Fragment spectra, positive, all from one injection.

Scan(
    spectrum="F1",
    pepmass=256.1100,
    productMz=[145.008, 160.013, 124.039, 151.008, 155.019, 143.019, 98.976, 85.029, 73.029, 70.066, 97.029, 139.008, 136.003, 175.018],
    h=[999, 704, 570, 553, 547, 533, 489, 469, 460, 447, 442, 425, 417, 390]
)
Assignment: Likely inorganic or metal-containing ion. A better scan would help confirm this. Retention 15 s.

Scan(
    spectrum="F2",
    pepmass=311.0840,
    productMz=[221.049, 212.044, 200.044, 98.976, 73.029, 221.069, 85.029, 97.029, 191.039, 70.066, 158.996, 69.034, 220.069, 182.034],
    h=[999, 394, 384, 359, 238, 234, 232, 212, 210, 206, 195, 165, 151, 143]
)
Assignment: Probably not a sample metabolite as such: calcium adduct ion, CaC10H23O6S+. Retention 17 s.

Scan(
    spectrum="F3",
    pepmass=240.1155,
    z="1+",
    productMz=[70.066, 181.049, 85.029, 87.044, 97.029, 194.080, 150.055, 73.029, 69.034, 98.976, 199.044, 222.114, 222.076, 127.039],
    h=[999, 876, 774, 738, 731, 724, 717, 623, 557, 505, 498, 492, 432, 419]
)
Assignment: Likely metal adduct ion. A better scan would help confirm this. Retention 19 s.

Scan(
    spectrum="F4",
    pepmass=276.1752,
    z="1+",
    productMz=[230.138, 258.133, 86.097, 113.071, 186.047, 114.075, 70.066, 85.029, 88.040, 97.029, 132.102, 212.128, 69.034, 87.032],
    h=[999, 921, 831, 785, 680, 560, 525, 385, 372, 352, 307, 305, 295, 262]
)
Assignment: Likely inorganic or metal-containing ion. A better scan would help confirm this. Retention 20 s.

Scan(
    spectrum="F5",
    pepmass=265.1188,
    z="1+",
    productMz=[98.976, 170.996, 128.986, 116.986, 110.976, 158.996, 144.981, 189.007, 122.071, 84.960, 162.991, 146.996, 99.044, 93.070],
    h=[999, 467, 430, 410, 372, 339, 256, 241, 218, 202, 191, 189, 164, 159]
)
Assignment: The ion is C13H17N2O4+. A better scan would help confirm this. Some main peaks are unassigned, so the spectrum may be mixed. Retention 23 s.

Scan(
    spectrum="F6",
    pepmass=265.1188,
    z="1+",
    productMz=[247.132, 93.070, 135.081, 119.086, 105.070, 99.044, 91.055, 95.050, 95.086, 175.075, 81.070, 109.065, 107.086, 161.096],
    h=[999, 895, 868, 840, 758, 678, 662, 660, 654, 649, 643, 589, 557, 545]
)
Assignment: Best ion formula, uncertain: C13H17N2O4+. A better scan would help confirm this. Retention 83 s.
Candidates for C13H16N2O4 [M+H]+, with the chance of each: Phenylacetylglutamine, NC(=O)CCC(NC(=O)Cc1ccccc1)C(=O)O: 0.17; other: 0.83

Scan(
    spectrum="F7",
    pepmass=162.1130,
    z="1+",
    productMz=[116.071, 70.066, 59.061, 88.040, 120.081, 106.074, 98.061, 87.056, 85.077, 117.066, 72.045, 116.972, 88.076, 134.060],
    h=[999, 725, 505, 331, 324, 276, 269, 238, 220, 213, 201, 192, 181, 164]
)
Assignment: Neutral losses: C2H6O to 116.071. The ion is C7H16NO3+. Retention 96 s.

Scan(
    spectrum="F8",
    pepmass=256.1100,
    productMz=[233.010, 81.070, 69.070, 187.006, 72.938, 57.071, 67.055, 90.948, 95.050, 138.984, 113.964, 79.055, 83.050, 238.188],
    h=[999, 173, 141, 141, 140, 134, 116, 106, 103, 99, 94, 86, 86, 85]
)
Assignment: Probably not a sample metabolite as such: iron adduct ion, FeC10H25O2Na+. Retention 99 s.

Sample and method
Source given for the study: chemicals
MS platform: Q Exactive Plus
Time: 45 min
Setting: Metal surface
Material: hydroxybupropion
Dose: 0.000005 uM
Project: Swabbing Project Massive Documents data
